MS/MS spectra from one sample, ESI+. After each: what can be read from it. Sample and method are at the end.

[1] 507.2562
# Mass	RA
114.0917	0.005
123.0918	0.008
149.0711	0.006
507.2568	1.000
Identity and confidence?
The ion is C22H44KO10+. Another ion of the same compound would help confirm this. Elutes at 3.5 min.

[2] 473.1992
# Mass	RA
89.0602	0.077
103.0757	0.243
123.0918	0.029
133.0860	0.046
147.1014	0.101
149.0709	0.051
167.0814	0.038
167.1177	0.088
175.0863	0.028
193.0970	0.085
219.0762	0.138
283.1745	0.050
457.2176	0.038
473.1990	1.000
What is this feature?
The ion is C20H34NaO11+. Another ion of the same compound would help confirm this. Elutes at 3.5 min.

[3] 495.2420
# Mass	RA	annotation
83.0497	0.060	C5H7O+
89.0602	0.050	C4H9O2+
111.0443	0.195	C6H7O2+
129.0547	0.070	C6H9O3+
155.0702	1.000
156.0736	0.087
173.0808	0.638
174.0840	0.061
217.1069	0.400	C10H17O5+
261.1330	0.480	C12H21O6+
262.1365	0.084
389.1802	0.159	C18H29O9+
433.2064	0.066	C20H33O10+ loss of C2H6O2
477.2329	0.112	C22H37O11+ loss of H2O
What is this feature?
Ion formula probably C22H39O12+. Another ion of the same compound would help confirm this. Elutes at 3.5 min.

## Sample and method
Organism or sample type: Homo sapiens
Instrument: Q Exactive
Study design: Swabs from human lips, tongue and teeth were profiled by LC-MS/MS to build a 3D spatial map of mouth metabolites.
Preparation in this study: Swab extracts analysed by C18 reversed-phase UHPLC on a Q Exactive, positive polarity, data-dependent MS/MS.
Material: mouth swab
Method: C18 RP-UHPLC, Q Exactive, positive mode
Data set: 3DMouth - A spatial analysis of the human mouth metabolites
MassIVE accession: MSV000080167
